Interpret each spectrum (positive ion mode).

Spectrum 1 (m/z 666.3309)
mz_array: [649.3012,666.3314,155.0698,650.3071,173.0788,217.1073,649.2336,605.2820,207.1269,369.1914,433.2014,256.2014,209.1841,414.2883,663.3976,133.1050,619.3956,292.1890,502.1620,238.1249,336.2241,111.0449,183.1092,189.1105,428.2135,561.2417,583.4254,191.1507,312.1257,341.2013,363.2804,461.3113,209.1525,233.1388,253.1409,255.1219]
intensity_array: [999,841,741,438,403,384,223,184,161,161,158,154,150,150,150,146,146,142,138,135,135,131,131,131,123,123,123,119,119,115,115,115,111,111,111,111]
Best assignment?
Composition C30H52NO15+; not identified further. Class: Carboxylic acids and derivatives. This scan alone may not settle the call. Retention 4.8 min.
Assigned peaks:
111.0449 C6H7O2+
155.0698 C8H11O3+
189.1105 C9H17O4+
209.1525 C13H21O2+
217.1073 C10H17O5+
233.1388 C11H21O5+
238.1249 C16H16NO+
253.1409 C14H21O4+
255.1219 C13H19O5+
292.1890 C17H26NO3+
369.1914 C19H29O7+
414.2883 C22H40NO6+
428.2135 C17H34NO11+
461.3113 C24H45O8+
605.2820 C28H45O14+ (C2H7NO lost)
649.3012 C30H49O15+ (NH3 lost)
666.3314 C30H52NO15+ (precursor)

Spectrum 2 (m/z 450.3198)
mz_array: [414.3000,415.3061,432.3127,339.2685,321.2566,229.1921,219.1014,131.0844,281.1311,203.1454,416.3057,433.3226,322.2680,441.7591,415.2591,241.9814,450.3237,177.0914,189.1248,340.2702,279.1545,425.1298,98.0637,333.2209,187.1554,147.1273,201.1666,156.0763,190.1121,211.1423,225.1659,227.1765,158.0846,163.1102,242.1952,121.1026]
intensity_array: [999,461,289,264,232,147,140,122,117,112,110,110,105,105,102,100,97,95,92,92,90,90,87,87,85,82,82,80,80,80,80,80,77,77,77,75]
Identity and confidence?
C26H44NO5+; most likely C26H43NO5 as [M+H]+. No structure assigned. Class: Steroids and steroid derivatives. Retention 4.9 min.
Chance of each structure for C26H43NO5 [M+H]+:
glycodeoxycholic acid, CC(CCC(=O)NCC(=O)O)C1CCC2C3CCC4CC(O)CCC4(C)C3CC(O)C12C: 0.25
Glycohyodeoxycholic acid, CC(CCC(=O)NCC(=O)O)C1CCC2C3CC(O)C4CC(O)CCC4(C)C3CCC12C: 0.05
not listed: 0.70
Assigned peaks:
121.1026 C9H13+
131.0844 C10H11+
163.1102 C11H15O+
177.0914 C11H13O2+
203.1454 C14H19O+
219.1014 C13H15O3+
225.1659 C17H21+
321.2566 C24H33+
333.2209 C24H29O+
339.2685 C24H35O+
414.3000 C26H40NO3+ (2 H2O lost)
432.3127 C26H42NO4+ (H2O lost)
450.3237 C26H44NO5+ (precursor)

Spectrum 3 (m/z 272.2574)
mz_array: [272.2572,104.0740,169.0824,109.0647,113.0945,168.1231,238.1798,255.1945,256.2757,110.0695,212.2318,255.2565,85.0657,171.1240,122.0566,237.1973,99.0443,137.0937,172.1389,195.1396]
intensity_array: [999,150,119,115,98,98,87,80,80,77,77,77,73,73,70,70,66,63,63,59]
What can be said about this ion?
Composition C16H34NO2+; not identified further. This scan alone may not settle the call. Retention 4.9 min.

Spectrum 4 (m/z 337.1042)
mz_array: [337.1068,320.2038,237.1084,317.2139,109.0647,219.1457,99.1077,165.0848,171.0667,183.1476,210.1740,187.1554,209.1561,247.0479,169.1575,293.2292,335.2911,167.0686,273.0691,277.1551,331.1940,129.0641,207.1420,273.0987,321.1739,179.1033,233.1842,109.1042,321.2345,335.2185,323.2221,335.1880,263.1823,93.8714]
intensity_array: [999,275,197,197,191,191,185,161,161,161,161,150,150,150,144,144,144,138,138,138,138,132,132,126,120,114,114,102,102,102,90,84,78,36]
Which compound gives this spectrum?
Composition C18H18NaO5+; not identified further. This ion alone may not settle the call. Some main peaks are unassigned, so the spectrum may be mixed. Retention 4.9 min.

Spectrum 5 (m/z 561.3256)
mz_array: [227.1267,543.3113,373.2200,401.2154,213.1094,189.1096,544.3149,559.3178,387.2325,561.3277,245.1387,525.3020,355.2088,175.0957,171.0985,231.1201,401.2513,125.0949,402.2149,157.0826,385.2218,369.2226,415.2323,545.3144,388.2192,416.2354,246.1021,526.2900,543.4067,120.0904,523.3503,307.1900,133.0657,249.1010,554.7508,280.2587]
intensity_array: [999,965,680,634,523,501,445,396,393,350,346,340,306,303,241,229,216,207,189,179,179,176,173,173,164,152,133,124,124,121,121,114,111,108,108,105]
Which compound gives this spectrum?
Tentative composition C28H49O11+. Retention 4.9 min.
Assigned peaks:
125.0949 C8H13O+
133.0657 C9H9O+
175.0957 C8H15O4+
227.1267 C12H19O4+
231.1201 C11H19O5+
245.1387 C12H21O5+
307.1900 C18H27O4+
355.2088 C19H31O6+
373.2200 C19H33O7+
385.2218 C20H33O7+
401.2154 C20H33O8+
401.2513 C21H37O7+
415.2323 C21H35O8+
525.3020 C28H45O9+ (2 H2O lost)
543.3113 C28H47O10+ (H2O lost)
561.3277 C28H49O11+ (precursor)

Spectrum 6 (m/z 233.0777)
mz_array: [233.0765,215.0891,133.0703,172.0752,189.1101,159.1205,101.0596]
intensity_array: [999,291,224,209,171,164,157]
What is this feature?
Tentative composition C11H14NaO4+. This scan alone may not settle the call. Retention 4.9 min.

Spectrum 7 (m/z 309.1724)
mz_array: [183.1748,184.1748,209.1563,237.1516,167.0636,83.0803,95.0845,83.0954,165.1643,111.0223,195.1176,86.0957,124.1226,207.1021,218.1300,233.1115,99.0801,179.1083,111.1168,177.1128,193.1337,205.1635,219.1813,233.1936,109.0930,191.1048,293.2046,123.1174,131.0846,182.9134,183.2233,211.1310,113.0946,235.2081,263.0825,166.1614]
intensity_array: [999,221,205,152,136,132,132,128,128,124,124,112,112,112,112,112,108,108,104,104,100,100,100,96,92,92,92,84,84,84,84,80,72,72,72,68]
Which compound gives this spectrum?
Low-mass fragments fit 123.1174 C9H15+, 111.1168 C8H15+, 86.0957 C5H12N+. No formula scored well. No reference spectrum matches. Retention 5.0 min.

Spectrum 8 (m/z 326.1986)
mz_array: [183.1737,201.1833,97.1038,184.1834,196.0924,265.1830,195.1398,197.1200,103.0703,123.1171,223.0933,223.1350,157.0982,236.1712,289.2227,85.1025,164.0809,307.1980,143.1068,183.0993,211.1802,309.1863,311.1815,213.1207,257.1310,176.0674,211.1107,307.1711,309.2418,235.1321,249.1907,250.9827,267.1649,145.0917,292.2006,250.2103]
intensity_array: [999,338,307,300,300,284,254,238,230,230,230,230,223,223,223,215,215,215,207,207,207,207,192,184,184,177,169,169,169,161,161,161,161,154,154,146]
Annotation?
Precursor loses C8H13NO5 to 123.1171. Low-mass fragments fit 85.1025 C6H13+. No formula scored well. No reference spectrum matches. Retention 5.0 min.

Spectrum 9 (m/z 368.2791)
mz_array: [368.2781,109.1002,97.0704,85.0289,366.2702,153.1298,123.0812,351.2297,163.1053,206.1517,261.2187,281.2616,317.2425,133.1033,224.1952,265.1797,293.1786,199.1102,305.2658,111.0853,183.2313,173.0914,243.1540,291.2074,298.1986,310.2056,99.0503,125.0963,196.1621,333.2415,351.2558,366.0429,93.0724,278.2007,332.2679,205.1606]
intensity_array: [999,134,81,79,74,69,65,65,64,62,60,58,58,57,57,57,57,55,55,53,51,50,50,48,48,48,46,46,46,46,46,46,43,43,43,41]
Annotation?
Tentative composition C21H38NO4+. Retention 5.1 min.

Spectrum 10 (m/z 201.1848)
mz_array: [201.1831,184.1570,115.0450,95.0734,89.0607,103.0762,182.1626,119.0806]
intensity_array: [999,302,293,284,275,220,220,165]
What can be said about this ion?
Tentative composition C12H25O2+. Retention 5.1 min.

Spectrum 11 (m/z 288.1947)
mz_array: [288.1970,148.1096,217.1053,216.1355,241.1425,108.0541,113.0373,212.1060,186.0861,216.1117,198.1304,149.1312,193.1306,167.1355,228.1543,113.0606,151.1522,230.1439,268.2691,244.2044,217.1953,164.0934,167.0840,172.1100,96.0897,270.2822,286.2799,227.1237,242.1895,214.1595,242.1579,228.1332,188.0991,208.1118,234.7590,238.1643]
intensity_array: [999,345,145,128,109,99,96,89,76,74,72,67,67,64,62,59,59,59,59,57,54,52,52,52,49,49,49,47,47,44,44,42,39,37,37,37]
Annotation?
Tentative composition C18H26NO2+. This scan alone may not settle the call. Retention 5.2 min.

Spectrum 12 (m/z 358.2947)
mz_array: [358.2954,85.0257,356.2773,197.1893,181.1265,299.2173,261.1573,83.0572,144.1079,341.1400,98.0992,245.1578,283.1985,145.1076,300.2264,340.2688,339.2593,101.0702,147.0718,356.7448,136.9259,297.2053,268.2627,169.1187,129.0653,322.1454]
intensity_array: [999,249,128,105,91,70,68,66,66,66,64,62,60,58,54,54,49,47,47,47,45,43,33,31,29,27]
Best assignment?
Tentative composition C20H40NO4+. This scan alone may not settle the call. Retention 5.3 min.

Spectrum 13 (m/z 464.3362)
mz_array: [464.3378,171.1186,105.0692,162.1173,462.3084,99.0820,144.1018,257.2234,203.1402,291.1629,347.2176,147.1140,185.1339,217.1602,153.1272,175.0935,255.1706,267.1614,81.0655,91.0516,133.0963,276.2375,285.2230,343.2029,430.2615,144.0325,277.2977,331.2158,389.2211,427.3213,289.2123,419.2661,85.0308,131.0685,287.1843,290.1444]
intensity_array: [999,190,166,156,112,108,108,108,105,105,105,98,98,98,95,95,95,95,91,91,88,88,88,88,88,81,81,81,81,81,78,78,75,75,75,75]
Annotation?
Tentative composition C27H46NO5+. Retention 5.3 min.

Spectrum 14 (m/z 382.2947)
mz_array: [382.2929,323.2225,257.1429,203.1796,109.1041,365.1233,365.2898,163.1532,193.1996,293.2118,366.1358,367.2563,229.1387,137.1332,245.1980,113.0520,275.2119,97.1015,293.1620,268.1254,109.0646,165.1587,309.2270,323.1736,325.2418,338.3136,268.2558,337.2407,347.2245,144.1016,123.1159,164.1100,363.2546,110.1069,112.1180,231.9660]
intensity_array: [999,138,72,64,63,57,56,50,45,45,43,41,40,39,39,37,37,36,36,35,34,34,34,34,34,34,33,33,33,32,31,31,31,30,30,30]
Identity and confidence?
Tentative composition C22H40NO4+. Retention 5.3 min.

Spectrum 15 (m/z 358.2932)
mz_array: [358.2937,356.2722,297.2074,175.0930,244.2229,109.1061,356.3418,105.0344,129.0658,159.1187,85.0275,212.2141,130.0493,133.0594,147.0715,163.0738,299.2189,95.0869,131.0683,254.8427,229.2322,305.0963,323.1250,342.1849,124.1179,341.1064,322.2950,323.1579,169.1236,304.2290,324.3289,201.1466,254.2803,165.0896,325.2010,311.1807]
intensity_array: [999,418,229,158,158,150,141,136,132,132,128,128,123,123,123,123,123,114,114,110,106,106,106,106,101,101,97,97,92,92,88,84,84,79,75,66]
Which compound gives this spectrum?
Tentative composition C20H40NO4+. This scan alone may not settle the call. Retention 5.3 min.

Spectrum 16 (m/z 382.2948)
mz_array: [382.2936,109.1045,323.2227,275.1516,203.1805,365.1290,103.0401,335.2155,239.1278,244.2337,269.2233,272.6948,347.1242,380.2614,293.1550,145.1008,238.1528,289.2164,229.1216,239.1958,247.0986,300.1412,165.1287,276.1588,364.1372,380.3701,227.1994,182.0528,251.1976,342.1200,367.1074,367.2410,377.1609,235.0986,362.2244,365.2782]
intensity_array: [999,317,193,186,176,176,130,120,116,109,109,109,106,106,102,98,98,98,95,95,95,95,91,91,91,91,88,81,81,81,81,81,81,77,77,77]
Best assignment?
Tentative composition C22H40NO4+. This scan alone may not settle the call. Retention 5.3 min.

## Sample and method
Organism: Homo sapiens
Instrument: maXis
Preparation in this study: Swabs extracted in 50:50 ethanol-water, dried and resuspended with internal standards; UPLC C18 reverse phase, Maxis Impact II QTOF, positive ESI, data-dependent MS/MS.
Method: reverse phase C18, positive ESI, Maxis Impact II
Time: Week 12
Clinical group: healthy
Material: skin swab, armpit
Data set: Lululemon clothes study
Tags: clothes, beauty
